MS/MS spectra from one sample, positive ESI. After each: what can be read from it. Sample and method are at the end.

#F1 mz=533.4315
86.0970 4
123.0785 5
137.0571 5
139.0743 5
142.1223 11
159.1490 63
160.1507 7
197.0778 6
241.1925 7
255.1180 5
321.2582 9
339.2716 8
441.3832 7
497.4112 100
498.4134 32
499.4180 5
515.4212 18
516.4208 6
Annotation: Fragments with one fitting formula: 159.1490 C8H19N2O+, 142.1223 C8H16NO+. No formula scored well. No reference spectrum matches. Retention 6.3 min.

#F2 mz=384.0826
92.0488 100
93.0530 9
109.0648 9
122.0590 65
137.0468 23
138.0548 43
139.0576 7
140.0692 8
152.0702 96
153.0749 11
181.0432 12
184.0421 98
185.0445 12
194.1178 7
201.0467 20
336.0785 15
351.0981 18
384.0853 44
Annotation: C16H16F2N3O4S+; most likely C16H15F2N3O4S as [M+H]+. No structure assigned. Class: Benzimidazoles. Retention 3.9 min.
Annotated peaks: 140.0692 C7H10NO2+ | 122.0590 C7H8NO+ | 92.0488 C6H6N+
Chance of each structure for C16H15F2N3O4S [M+H]+: COc1ccnc(CSn2cnc3c2CCC2=C3OC(F)(F)O2)c1OC 16% | COc1ccnc(CSc2nc3cc(OC(F)F)c(O)cc3[nH]2)c1OC (in silico) 9% | Pantoprazole, COc1ccnc(CS(=O)c2nc3cc(OC(F)F)ccc3[nH]2)c1OC 4% | not listed 71%

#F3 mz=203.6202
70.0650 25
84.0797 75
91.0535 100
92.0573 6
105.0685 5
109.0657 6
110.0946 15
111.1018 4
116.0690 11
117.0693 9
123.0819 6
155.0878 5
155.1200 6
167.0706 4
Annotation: No formula scored well. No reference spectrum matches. Retention 2.4 min.

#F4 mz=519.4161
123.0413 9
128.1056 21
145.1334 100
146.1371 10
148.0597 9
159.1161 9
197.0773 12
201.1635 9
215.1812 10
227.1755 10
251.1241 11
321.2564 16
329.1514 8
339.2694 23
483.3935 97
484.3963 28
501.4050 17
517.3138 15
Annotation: C31H55N2O4+; most likely C31H54N2O4 as [M+H]+. No structure assigned. Class: Steroids and steroid derivatives. Retention 5.8 min.
Annotated peaks: 483.3935 C31H51N2O2+ (loss of 2 H2O) | 201.1635 C15H21+ | 159.1161 C12H15+ | 148.0597 C5H10NO4+ | 145.1334 C7H17N2O+ | 128.1056 C7H14NO+
Chance of each structure for C31H54N2O4 [M+H]+: CC(=O)NCCCCCNC(=O)CCC(C)C1CCC2C3CCC4CC(O)CCC4(C)C3CC(O)C12C (in silico) 12% | CC(=O)NCCCCCNC(=O)CCC(C)C1CCC2C3CC(O)C4CC(O)CCC4(C)C3CCC12C (in silico) 6% | not listed 82%

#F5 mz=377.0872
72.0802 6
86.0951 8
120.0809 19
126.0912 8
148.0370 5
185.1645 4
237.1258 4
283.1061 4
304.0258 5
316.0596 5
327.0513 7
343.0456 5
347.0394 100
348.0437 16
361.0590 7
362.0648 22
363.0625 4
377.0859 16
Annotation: Fragments with one fitting formula: 126.0912 C7H12NO+, 120.0809 C8H10N+, 72.0802 C4H10N+. Often a marker: 120.0809 (phenylalanine immonium); isomers are possible. No formula scored well. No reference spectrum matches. Retention 4.0 min.

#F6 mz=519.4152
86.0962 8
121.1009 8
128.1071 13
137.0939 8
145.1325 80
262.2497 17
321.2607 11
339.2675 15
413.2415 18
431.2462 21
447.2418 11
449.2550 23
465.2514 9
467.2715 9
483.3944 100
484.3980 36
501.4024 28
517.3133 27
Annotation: C31H55N2O4+; most likely C31H54N2O4 as [M+H]+. No structure assigned. Retention 6.1 min.

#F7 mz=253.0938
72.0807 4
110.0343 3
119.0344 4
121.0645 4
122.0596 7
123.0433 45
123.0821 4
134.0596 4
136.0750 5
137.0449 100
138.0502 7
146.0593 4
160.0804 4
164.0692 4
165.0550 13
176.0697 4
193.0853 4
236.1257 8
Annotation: Tentative composition C10H13N4O4+. Retention 0.4 min.
Annotated peaks: 137.0449 C5H5N4O+ (loss of C5H8O3) | 136.0750 C8H10NO+ (loss of C2H3N3O3) | 122.0596 C7H8NO+ (loss of C3H5N3O3) | 119.0344 C5H3N4+ (loss of C5H10O4)
Chance of each structure for C10H12N4O4 [M+H]+: Deoxyinosine, O=c1[nH]cnc2c1ncn2C1CC(O)C(CO)O1 28% | O=c1[nH]cnc2c1ncn2C1OC(CO)CC1O 5% | not listed 67%

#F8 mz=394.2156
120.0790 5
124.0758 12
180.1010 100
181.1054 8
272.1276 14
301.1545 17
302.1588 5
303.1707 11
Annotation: Fragments with one fitting formula: 124.0758 C7H10NO+. Ranked ion formulas (unconfirmed): C20H32N3O3S+ (67% of fragment height). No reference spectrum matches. Retention 4.2 min.

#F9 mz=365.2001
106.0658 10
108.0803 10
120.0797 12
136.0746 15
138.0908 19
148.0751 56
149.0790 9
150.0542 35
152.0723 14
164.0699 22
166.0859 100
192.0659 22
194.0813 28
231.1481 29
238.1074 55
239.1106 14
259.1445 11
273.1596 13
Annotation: Fragments with one fitting formula: 166.0859 C9H12NO2+, 138.0908 C8H12NO+, 120.0797 C8H10N+, 108.0803 C7H10N+. No formula scored well. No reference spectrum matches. Retention 4.6 min.

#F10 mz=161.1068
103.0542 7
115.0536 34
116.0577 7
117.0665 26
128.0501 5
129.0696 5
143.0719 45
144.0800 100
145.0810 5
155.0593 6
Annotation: [M+H]+ of C10H12N2, probably Tryptamine, NCCc1c[nH]c2ccccc12. Retention 1.4 min.
Annotated peaks: 144.0800 C10H10N+ (loss of NH3) | 143.0719 C10H9N+• | 115.0536 C9H7+ (loss of CH6N2) | 103.0542 C8H7+ (loss of C2H6N2)
Chance of each structure for C10H12N2 [M+H]+: Tryptamine, NCCc1c[nH]c2ccccc12 83% | not listed 17%

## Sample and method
Source given for the study: Homo sapiens
Instrument: maXis
Method: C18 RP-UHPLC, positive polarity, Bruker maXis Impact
Extract: ethanol
Data set: CIAO C18-LC-MS/MS Positive Polarity
